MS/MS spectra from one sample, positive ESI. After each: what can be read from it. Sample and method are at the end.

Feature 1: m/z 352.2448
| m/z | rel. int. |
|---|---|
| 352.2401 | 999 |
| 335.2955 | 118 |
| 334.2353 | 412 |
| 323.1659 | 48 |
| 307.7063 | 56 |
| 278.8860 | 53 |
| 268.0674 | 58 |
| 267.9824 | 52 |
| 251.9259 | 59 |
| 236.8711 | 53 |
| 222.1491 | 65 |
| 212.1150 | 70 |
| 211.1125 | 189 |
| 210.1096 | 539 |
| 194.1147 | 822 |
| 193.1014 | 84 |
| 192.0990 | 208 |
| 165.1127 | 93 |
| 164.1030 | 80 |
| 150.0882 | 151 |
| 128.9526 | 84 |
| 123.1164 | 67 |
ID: Mass differences fit H2O to 334.2353. Low-mass fragments fit 123.1164 C9H15+. Candidate ion formulas, none certain: C18H35NNaO4+ (55% of fragment height). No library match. Retention time: 17.6 min.

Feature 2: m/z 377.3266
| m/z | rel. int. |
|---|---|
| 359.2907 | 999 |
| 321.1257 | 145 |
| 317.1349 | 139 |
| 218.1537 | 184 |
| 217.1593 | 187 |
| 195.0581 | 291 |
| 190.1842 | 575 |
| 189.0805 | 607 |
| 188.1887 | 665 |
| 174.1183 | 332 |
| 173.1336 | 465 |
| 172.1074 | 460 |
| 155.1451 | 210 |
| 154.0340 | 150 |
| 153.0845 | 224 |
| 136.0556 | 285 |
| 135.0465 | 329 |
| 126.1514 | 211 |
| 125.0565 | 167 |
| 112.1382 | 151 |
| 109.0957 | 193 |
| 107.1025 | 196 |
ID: Low-mass fragments fit 172.1074 C7H14N3O2+. No confident formula. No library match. Retention time: 17.7 min.

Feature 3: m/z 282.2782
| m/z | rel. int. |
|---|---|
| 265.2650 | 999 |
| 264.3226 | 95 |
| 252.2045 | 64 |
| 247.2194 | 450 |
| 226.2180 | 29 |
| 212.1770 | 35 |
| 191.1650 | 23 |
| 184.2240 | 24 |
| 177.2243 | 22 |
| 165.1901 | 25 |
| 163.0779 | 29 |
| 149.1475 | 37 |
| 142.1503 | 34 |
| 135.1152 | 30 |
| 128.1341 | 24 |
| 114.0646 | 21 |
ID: The ion is C18H36NO+. This scan alone may not settle the call. Much of the strong signal is not assigned to this ion. Retention time: 17.7 min.

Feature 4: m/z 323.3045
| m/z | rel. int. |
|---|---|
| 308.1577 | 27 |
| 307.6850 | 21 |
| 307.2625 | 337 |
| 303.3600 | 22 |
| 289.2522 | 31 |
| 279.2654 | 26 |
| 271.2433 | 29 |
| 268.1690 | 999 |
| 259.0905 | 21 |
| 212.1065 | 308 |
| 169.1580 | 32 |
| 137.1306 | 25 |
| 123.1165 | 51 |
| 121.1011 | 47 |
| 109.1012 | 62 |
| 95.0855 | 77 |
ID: Best ion formula, uncertain: C20H39N2O+. This ion alone may not settle the call. Much of the strong signal is not assigned to this ion. Retention time: 17.9 min.

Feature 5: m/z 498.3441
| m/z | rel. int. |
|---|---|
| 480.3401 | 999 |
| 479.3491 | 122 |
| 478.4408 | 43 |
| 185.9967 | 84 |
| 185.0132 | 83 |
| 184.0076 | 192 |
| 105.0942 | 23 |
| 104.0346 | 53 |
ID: Best ion formula, uncertain: C24H51NO7P+. The selected precursor is its M+2 isotope peak. Retention time: 18.0 min.

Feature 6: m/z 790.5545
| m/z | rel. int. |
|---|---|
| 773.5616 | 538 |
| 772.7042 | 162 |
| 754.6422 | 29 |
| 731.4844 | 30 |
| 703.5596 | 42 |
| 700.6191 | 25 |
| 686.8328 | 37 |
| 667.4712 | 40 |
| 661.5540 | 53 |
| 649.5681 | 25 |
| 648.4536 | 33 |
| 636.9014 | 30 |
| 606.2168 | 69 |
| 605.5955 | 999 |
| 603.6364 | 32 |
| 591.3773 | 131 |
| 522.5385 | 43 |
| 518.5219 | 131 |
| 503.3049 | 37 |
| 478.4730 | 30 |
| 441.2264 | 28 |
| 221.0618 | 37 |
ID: Best ion formula, uncertain: C42H81NO10P+. This scan alone may not settle the call. Retention time: 18.3 min.

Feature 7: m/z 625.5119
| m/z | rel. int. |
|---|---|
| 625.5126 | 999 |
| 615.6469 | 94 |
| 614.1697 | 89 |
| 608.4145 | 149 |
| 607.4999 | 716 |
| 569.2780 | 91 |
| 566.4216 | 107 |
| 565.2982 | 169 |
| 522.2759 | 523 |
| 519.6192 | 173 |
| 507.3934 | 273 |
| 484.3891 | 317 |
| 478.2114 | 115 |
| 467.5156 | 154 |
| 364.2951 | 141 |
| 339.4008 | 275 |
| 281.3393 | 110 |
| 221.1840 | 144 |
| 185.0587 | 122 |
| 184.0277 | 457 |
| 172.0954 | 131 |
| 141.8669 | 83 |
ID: Best ion formula, uncertain: C36H69N2O6+. This ion alone may not settle the call. Retention time: 18.3 min.

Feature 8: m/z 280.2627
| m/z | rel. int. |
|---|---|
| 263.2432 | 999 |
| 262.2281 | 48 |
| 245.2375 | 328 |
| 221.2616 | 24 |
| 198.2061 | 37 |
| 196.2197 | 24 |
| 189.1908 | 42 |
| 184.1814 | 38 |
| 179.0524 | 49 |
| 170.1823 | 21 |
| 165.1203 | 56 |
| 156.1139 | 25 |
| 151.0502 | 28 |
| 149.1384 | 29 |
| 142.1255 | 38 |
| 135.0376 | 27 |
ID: The ion is C18H34NO+. This scan alone may not settle the call. Much of the strong signal is not assigned to this ion. Retention time: 18.4 min.

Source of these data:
Organism or sample type: Mus musculus
Instrument: LTQ Orbitrap Velos
Run details: extract: MPLEx chloroform/methanol, lipid phase; treatment: mock (PBS); method: LC-MS/MS lipidomics, positive mode, C18 150 mm; material: brain cortex; strain: C57BL/6J; time: 2 days
Data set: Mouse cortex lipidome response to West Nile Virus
